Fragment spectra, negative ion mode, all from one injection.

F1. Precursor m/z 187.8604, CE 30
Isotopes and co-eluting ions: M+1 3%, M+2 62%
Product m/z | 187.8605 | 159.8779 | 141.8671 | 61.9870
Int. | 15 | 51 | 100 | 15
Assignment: Likely inorganic or metal-containing ion. Eluted at 12.7 min.

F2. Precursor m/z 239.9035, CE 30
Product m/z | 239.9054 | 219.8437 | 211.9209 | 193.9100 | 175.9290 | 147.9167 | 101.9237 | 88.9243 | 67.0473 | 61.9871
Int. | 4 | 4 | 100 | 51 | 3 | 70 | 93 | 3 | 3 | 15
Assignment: Likely inorganic or metal-containing ion. Eluted at 12.7 min.

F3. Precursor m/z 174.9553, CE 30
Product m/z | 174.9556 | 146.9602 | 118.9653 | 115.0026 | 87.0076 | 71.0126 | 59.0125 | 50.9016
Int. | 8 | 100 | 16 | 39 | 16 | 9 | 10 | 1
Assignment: Likely inorganic or metal-containing ion. Eluted at 12.7 min.

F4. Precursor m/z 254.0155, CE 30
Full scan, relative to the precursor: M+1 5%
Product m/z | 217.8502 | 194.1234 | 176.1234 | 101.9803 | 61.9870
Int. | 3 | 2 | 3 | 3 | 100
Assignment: Likely inorganic or metal-containing ion. Eluted at 12.7 min.

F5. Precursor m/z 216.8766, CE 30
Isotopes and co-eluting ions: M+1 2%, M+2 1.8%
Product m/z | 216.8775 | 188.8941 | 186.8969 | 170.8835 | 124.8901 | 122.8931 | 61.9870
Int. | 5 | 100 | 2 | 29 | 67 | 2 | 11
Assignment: Likely inorganic or metal-containing ion. Eluted at 12.8 min.

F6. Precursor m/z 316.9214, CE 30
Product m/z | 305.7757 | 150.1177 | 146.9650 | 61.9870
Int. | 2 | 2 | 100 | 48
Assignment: Likely inorganic or metal-containing ion. Eluted at 12.8 min.

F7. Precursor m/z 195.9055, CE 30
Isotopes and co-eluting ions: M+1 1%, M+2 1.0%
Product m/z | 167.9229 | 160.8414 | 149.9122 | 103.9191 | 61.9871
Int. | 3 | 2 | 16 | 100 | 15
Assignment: Likely inorganic or metal-containing ion. Eluted at 12.8 min.

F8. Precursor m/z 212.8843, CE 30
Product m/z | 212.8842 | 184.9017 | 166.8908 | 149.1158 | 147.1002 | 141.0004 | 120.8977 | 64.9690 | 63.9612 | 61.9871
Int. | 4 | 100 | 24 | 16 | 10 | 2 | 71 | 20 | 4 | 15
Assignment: Likely inorganic or metal-containing ion. Eluted at 12.8 min.

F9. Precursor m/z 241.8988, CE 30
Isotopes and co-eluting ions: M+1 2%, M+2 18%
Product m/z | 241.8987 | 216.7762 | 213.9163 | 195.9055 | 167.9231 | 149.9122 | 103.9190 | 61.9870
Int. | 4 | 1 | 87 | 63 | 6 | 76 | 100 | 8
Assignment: Likely inorganic or metal-containing ion. Eluted at 12.8 min.

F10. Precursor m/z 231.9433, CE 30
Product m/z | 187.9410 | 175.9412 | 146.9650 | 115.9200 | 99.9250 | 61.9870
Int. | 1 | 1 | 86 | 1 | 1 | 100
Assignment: Likely inorganic or metal-containing ion. Eluted at 12.8 min.

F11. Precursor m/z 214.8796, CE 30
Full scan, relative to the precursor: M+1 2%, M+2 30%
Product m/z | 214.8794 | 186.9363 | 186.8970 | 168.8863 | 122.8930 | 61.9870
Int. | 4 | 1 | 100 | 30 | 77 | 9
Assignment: Likely inorganic or metal-containing ion. Eluted at 12.8 min.

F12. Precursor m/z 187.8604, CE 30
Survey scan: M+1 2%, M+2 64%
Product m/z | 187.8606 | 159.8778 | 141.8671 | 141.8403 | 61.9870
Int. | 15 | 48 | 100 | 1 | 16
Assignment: Likely inorganic or metal-containing ion. Eluted at 12.8 min.

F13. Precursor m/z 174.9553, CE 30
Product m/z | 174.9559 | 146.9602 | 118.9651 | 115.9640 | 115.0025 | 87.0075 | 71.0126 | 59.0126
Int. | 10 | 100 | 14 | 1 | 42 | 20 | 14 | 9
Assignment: Likely inorganic or metal-containing ion. Eluted at 12.8 min.

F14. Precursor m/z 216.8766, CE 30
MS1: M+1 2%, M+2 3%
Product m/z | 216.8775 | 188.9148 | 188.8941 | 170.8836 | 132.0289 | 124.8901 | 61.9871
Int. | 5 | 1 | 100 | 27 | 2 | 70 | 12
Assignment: Likely inorganic or metal-containing ion. Eluted at 12.8 min.

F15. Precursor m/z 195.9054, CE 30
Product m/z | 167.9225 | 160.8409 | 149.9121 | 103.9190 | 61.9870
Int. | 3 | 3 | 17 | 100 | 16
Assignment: Likely inorganic or metal-containing ion. Eluted at 12.8 min.

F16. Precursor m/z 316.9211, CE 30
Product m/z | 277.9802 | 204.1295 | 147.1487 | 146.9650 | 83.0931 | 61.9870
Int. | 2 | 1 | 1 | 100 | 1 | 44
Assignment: Likely inorganic or metal-containing ion. Eluted at 12.8 min.

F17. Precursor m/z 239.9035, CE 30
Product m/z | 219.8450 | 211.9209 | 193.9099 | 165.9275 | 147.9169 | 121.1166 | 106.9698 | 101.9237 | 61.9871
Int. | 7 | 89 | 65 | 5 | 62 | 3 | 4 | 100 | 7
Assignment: Likely inorganic or metal-containing ion. Eluted at 12.8 min.

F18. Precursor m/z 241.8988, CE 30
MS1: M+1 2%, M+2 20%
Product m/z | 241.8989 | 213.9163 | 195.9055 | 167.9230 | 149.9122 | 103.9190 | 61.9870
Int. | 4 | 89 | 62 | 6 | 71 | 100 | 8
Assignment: Likely inorganic or metal-containing ion. Eluted at 12.8 min.

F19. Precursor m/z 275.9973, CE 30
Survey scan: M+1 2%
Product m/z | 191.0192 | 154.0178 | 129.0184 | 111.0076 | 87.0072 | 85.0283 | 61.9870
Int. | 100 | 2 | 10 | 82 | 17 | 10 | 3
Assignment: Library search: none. No confident formula. Fragments with one fitting formula: 111.0076 C5H3O3-, 87.0072 C3H3O3-. Eluted at 12.8 min.

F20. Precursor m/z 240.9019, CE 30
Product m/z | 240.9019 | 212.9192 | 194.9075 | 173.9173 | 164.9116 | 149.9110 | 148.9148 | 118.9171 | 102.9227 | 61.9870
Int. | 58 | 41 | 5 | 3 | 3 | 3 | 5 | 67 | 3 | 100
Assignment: Likely inorganic or metal-containing ion. Eluted at 12.8 min.

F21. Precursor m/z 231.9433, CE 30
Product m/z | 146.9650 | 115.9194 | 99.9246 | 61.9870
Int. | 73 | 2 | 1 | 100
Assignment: Likely inorganic or metal-containing ion. Eluted at 12.8 min.

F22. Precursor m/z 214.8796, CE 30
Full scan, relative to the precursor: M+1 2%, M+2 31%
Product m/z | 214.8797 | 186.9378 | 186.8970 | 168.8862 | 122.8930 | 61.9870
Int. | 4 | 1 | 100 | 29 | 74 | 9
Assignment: Likely inorganic or metal-containing ion. Eluted at 12.8 min.

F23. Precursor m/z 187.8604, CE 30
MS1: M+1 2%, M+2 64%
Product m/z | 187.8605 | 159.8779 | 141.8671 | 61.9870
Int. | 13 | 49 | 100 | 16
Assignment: Likely inorganic or metal-containing ion. Eluted at 12.8 min.

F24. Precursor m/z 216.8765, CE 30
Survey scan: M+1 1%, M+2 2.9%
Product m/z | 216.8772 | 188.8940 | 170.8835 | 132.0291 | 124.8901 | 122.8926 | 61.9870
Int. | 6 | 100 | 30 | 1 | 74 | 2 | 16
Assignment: Likely inorganic or metal-containing ion. Eluted at 12.9 min.

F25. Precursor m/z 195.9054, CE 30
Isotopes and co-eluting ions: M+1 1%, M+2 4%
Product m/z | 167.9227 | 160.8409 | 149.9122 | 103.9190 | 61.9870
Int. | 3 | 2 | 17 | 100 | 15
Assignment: Likely inorganic or metal-containing ion. Eluted at 12.9 min.

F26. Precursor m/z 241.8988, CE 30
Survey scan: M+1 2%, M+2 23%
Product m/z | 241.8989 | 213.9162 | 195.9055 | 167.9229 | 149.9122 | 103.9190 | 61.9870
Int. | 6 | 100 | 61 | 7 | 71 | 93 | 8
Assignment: Likely inorganic or metal-containing ion. Eluted at 12.9 min.

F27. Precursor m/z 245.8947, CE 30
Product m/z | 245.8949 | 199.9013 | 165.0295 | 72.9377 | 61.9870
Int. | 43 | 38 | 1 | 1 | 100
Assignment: Likely inorganic or metal-containing ion. Eluted at 12.9 min.

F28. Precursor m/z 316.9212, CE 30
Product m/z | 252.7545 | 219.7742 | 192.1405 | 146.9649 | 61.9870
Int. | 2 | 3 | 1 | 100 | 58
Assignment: Likely inorganic or metal-containing ion. Eluted at 12.9 min.

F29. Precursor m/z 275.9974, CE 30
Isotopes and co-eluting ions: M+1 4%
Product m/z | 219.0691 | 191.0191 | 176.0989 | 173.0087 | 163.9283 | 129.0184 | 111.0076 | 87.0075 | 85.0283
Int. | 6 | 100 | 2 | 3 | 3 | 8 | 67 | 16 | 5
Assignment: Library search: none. No confident formula. Fragments with one fitting formula: 111.0076 C5H3O3-, 87.0075 C3H3O3-. Eluted at 12.9 min.

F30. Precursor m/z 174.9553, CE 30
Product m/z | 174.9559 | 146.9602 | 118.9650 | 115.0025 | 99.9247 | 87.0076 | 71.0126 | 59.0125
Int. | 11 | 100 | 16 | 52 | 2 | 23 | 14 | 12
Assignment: Likely inorganic or metal-containing ion. Eluted at 12.9 min.

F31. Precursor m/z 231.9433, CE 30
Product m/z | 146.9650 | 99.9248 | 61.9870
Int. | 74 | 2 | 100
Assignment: Likely inorganic or metal-containing ion. Eluted at 12.9 min.

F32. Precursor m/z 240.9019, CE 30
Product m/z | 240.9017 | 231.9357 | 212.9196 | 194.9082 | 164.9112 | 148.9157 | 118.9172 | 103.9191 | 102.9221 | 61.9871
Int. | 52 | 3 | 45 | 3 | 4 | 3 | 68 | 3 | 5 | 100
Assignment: Likely inorganic or metal-containing ion. Eluted at 12.9 min.

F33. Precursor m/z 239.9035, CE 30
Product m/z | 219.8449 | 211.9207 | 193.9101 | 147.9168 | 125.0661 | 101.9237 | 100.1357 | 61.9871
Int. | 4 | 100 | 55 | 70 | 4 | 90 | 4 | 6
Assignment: Likely inorganic or metal-containing ion. Eluted at 12.9 min.

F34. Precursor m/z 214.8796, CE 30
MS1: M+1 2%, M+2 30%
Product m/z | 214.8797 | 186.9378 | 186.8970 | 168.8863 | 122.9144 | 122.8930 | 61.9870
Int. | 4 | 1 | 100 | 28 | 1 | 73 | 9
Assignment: Likely inorganic or metal-containing ion. Eluted at 12.9 min.

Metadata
Organism: Arabidopsis thaliana
Acquired on: Thermo Q Exactive HF hybrid Orbitrap
Run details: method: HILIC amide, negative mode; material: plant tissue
Study: Arabidopsis Nit1 knockout metabolomics
Accession: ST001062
